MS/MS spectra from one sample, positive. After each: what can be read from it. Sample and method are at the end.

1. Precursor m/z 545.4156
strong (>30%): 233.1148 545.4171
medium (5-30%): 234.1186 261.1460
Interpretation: Tentative composition C32H58NaO5+. A better scan would help confirm this. Retention 6.6 min.

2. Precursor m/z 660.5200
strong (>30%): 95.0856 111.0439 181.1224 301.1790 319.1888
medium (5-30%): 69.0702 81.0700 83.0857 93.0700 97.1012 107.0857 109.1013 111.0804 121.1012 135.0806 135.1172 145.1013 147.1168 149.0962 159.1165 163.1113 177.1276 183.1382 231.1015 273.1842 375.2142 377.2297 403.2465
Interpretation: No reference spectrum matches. Tentative formulas, best first: C40H70NO6+, score 0.58. Top candidate: [M+NH4]+ of C40H66O6. If C40H70NO6+: assigned ions: 301.1790 C19H25O3+, 181.1224 C11H17O2+. Retention 6.6 min.

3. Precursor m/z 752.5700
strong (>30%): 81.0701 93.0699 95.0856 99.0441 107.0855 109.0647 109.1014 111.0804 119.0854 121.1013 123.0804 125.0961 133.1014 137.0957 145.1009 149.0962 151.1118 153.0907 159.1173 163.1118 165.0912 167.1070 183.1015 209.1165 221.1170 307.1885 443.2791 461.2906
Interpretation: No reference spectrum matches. No formula scored well. Fragments with one fitting formula: 107.0855 C8H11+, 95.0856 C7H11+, 81.0701 C6H9+. Retention 6.6 min.

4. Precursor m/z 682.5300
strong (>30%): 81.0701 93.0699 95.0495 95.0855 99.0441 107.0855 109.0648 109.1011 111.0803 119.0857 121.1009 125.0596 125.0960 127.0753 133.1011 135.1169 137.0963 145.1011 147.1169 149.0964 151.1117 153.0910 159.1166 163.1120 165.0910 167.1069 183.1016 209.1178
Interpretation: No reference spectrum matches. No formula scored well. Fragments with one fitting formula: 107.0855 C8H11+, 93.0699 C7H9+, 81.0701 C6H9+. Retention 6.5 min.

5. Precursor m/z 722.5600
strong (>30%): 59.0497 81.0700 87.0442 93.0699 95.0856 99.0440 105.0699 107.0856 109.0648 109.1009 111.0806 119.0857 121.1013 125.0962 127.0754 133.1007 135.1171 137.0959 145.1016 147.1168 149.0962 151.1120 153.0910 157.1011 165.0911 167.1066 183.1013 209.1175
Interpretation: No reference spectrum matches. Tentative formulas, best first: C42H76NO8+, score 0.09. Fragments with one fitting formula: 107.0856 C8H11+, 93.0699 C7H9+, 81.0700 C6H9+. Retention 6.6 min.

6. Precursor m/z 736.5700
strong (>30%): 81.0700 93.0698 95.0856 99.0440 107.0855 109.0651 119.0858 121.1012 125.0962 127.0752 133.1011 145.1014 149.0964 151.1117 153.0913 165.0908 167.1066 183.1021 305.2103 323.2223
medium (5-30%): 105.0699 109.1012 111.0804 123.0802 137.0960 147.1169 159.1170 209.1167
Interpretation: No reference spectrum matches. Tentative formulas, best first: C43H78NO8+, score 0.56. Top candidate: [M+H]+ of C43H77NO8. Fragments with one fitting formula: 145.1014 C11H13+, 107.0855 C8H11+, 81.0700 C6H9+. Retention 6.6 min.

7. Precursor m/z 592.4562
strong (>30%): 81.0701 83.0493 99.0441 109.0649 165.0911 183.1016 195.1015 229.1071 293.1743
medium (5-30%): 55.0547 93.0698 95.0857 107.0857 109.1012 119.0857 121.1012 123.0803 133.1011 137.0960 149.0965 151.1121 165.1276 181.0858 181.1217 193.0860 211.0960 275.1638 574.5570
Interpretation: Fragment formulas: 293.1743 C17H25O4+, 183.1016 C10H15O3+. Tentative composition C35H62NO6+. Retention 6.4 min.

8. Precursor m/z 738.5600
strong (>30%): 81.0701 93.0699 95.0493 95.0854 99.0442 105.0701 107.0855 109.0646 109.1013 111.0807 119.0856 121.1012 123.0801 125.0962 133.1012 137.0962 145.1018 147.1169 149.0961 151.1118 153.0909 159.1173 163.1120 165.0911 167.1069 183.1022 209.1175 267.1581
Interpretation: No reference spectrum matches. No formula scored well. Fragments with one fitting formula: 107.0855 C8H11+, 95.0854 C7H11+, 93.0699 C7H9+. Retention 6.5 min.

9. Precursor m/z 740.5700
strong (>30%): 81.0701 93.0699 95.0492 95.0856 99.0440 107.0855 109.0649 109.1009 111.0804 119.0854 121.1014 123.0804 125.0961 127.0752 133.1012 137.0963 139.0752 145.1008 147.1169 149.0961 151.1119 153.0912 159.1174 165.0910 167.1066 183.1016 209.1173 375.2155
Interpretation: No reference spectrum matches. Tentative formulas, best first: C42H78NO9+, score 0.20. Fragments with one fitting formula: 95.0856 C7H11+, 93.0699 C7H9+, 81.0701 C6H9+. Retention 6.5 min.

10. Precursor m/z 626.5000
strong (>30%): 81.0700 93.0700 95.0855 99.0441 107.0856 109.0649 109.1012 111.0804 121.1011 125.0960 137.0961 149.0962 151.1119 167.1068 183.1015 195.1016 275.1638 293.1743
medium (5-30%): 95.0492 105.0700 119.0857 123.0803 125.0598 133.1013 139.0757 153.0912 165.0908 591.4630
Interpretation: Assigned ions: 293.1743 C17H25O4+, 167.1068 C10H15O2+. Tentative composition C36H68NO7+. Retention 6.5 min.

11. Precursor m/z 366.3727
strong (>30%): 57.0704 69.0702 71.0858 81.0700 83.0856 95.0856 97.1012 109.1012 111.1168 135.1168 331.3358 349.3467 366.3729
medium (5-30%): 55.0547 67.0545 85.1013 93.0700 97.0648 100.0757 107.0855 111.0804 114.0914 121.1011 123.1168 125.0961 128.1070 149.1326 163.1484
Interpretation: Ion C24H48NO+, likely [M+H]+ of C24H47NO; structure open. Retention 6.6 min.

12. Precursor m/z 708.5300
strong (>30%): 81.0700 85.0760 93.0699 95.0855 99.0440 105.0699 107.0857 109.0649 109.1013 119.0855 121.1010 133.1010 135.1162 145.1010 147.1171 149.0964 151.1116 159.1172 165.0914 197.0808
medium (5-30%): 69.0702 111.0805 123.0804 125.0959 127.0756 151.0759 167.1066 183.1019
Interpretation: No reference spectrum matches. No formula scored well. Fragments with one fitting formula: 95.0855 C7H11+, 93.0699 C7H9+, 81.0700 C6H9+. Retention 6.6 min.

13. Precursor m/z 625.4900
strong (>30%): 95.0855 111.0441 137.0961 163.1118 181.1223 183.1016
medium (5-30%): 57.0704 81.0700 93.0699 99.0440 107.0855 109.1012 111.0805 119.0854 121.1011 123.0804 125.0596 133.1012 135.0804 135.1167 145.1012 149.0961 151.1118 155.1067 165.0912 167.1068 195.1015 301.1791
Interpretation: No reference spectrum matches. No formula scored well. Fragments with one fitting formula: 107.0855 C8H11+, 95.0855 C7H11+, 81.0700 C6H9+. Retention 6.6 min.

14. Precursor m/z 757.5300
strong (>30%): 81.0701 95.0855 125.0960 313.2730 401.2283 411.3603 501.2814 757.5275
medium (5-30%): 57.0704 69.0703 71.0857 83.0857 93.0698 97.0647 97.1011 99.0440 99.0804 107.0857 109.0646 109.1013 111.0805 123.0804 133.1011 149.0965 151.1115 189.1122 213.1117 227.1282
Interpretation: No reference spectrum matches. No formula scored well. Fragments with one fitting formula: 95.0855 C7H11+, 81.0701 C6H9+, 71.0857 C5H11+. Retention 6.6 min.

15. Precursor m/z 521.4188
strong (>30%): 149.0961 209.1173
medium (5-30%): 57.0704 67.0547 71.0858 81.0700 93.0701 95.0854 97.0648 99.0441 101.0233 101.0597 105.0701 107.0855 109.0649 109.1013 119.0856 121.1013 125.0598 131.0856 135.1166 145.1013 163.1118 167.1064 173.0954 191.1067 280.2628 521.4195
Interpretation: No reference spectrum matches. Tentative formulas, best first: C32H57O5+, score 0.79. If C32H57O5+: fragments: 209.1173 C12H17O3+, 81.0700 C6H9+. Retention 6.4 min.

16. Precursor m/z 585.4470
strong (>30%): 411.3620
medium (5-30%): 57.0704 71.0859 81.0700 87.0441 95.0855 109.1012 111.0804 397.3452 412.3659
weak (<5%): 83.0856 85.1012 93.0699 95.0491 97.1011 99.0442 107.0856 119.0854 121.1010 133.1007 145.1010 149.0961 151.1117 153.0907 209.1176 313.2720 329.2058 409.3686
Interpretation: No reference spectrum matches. Tentative formulas, best first: C32H61N2O7+, score 0.14; C37H61O5+, score 0.09. Fragments with one fitting formula: 95.0855 C7H11+, 87.0441 C4H7O2+, 81.0700 C6H9+. Retention 6.5 min.

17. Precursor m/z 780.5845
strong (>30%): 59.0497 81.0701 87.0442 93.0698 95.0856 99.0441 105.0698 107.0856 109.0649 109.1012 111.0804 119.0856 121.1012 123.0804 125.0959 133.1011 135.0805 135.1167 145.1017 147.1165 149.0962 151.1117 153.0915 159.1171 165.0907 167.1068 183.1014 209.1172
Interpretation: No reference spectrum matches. No formula scored well. Fragments with one fitting formula: 95.0856 C7H11+, 87.0442 C4H7O2+, 81.0701 C6H9+. Retention 6.6 min.

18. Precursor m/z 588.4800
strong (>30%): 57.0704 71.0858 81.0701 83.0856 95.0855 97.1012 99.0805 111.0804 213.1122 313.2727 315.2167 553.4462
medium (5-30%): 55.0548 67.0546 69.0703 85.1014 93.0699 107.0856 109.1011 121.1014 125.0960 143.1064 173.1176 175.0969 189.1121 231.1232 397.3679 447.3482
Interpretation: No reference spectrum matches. Tentative formulas, best first: C33H66NO7+, score 0.36. Precursor loses H2O + NH3 to 553.4462. Fragments with one fitting formula: 95.0855 C7H11+, 71.0858 C5H11+, 57.0704 C4H9+. Retention 6.5 min.

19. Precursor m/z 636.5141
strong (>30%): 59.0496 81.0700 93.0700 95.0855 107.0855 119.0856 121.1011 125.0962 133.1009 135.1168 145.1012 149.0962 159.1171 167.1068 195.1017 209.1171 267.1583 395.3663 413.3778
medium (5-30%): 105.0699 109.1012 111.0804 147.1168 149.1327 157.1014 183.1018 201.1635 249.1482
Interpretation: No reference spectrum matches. No formula scored well. Fragments with one fitting formula: 119.0856 C9H11+, 81.0700 C6H9+, 59.0496 C3H7O+. Retention 6.7 min.

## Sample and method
Source: Homo sapiens
Instrument: Q Exactive
Preparation in this study: Dry swabs extracted with ethanol-water (9:1) or methanol for urine, with sulfa drug internal standards; reverse-phase C18 LC-MS, positive electrospray, Q Exactive.
Clinical group: healthy
Method: C18 positive ESI, Q Exactive
Material: feces
Extract: ethanol-water (9:1)
Project: Amerindians UrbanizationGradient
Tags: feces, urine, skin, urban
MassIVE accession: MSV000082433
